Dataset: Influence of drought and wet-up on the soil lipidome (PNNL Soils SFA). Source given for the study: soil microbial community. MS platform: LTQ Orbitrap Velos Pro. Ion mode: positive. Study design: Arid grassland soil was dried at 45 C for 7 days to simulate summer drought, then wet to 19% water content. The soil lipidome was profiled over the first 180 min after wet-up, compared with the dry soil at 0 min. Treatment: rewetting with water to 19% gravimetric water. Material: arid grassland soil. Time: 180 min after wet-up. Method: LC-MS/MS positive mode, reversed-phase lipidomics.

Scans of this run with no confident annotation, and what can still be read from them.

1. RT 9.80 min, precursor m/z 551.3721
135.117 7 C10H15+
217.086 5 C13H13O3+
221.081 7 C12H13O4+
233.080 26 C13H13O4+
235.096 5 C13H15O4+
273.148 5 C17H21O3+
275.127 17 C16H19O4+
277.143 8 C16H21O4+
287.127 4
289.143 12 C17H21O4+
291.159 5 C17H23O4+
293.138 100 C16H21O5+
301.143 3
329.174 9 C20H25O4+
339.195 13 C22H27O3+
341.174 9 C21H25O4+
343.190 14 C21H27O4+
347.184 11 C20H27O5+
357.205 19 C22H29O4+
359.185 26 C21H27O5+
395.256 9 C26H35O3+
397.237 22 C25H33O4+
409.236 6 C26H33O4+
413.232 3
415.247 22 C25H35O5+
427.247 14 C26H35O5+
465.299 4
483.310 12 C30H43O5+ (C5H8 lost)
Tentative composition C35H51O5+.

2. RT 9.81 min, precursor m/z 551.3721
289.126 2
291.169 4
293.137 9 C16H21O5+
329.255 3
347.210 5
349.196 6
357.229 9
359.216 3
361.204 8
395.286 8
415.268 24
417.341 8
425.321 4
427.267 21
463.286 3
465.345 5
481.450 6
483.310 100 C30H43O5+ (C5H8 lost)
495.443 3
515.415 3
532.757 4
533.466 20
Tentative composition C35H51O5+. A better scan would help confirm this.

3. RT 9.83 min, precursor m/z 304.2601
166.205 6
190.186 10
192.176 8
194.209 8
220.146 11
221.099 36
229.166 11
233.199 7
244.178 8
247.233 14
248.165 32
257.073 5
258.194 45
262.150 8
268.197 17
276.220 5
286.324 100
The ion is C18H35NNaO+. This ion alone may not settle the call. Some main peaks are unassigned, so the spectrum may be mixed.

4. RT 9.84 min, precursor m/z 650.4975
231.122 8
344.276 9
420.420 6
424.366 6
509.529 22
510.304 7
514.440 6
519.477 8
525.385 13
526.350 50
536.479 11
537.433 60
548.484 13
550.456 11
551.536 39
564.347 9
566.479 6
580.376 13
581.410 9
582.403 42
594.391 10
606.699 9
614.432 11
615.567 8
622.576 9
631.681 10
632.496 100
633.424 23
Tentative composition C38H68NO7+.

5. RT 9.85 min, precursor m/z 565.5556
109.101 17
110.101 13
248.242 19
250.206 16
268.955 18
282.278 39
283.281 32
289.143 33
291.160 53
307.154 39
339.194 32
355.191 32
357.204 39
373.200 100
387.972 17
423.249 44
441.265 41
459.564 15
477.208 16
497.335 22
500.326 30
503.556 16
Tentative composition C36H71N2O2+. The selected precursor is its M+2 isotope peak.

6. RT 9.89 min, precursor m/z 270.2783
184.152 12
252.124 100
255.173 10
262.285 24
Tentative composition C17H36NO+.

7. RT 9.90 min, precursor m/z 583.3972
291.158 3
301.252 100 C21H33O+
301.753 68
302.255 7
355.189 2
373.201 2
375.216 2
391.210 18 C22H31O6+
442.388 3
Ion C36H55O6+, likely [M+H]+ of C36H54O6; structure open. A better scan would help confirm this.

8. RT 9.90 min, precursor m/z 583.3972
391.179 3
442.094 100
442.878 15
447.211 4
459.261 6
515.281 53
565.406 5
Tentative composition C36H55O6+. A better scan would help confirm this. Some main peaks are unassigned, so the spectrum may be mixed.

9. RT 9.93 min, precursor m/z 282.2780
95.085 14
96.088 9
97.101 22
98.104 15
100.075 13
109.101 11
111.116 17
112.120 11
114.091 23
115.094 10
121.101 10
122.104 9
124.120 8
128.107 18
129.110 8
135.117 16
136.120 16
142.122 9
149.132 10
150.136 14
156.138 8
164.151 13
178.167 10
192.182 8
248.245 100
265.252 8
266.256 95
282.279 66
The ion is C18H36NO+. Some main peaks are unassigned, so the spectrum may be mixed.

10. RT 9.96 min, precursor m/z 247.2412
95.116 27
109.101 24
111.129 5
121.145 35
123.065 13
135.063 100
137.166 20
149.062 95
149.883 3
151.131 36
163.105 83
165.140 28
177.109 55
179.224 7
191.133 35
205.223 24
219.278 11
The ion is C18H31+. A better scan would help confirm this. Some main peaks are unassigned, so the spectrum may be mixed.

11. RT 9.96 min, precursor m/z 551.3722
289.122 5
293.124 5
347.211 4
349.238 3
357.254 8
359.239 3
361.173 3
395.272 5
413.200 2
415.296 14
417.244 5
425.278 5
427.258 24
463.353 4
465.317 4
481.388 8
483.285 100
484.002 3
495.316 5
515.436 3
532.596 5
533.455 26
Tentative composition C35H51O5+. A better scan would help confirm this. Some main peaks are unassigned, so the spectrum may be mixed.

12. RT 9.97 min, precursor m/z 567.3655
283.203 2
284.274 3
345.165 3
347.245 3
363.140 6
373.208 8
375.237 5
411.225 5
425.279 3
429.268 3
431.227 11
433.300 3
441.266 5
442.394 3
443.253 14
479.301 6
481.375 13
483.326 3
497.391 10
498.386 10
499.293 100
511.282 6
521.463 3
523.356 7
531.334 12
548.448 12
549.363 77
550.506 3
Tentative composition C35H51O6+. A better scan would help confirm this. Some main peaks are unassigned, so the spectrum may be mixed.

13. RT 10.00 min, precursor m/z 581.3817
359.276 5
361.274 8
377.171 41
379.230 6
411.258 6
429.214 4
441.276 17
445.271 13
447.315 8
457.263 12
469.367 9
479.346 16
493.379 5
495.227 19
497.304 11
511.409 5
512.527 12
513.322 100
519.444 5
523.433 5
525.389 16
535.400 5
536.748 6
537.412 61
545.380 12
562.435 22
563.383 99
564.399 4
Tentative composition C36H53O6+. A better scan would help confirm this. Some main peaks are unassigned, so the spectrum may be mixed.

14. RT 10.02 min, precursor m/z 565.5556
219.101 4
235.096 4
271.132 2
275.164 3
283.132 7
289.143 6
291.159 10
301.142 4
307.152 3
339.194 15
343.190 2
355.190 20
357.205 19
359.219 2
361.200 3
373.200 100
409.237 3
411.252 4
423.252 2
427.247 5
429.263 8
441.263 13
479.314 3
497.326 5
Tentative composition C36H71N2O2+. The selected precursor is its M+2 isotope peak.

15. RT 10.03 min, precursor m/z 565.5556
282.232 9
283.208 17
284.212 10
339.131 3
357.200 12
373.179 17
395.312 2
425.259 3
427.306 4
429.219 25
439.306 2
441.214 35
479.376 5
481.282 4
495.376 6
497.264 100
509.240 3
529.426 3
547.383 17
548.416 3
Tentative composition C36H71N2O2+. The selected precursor is its M+2 isotope peak.

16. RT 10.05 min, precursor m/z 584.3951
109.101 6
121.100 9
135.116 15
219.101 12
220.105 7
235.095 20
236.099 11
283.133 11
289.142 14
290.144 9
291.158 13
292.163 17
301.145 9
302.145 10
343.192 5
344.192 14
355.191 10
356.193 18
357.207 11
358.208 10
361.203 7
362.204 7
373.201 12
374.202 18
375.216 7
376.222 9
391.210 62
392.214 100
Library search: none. Formula: undetermined. Small ions: 135.116 C10H15+, 109.101 C8H13+.

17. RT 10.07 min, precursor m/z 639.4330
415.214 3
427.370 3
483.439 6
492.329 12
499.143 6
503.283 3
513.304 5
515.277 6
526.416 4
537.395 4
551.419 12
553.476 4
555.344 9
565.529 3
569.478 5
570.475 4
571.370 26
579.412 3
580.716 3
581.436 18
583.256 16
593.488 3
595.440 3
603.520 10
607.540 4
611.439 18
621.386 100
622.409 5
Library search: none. Formula: undetermined. Precursor loses CO to 611.439, C5H8 to 571.370.

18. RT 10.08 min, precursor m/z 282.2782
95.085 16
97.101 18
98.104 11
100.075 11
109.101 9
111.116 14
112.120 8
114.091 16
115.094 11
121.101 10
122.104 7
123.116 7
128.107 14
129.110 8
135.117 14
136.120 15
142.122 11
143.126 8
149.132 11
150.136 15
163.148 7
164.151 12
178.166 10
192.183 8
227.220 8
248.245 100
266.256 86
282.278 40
The ion is C18H36NO+. Some main peaks are unassigned, so the spectrum may be mixed.

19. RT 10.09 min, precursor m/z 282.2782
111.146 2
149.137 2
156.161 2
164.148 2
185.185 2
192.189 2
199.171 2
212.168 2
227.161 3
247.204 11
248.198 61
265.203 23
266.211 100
Tentative composition C18H36NO+. Some main peaks are unassigned, so the spectrum may be mixed.
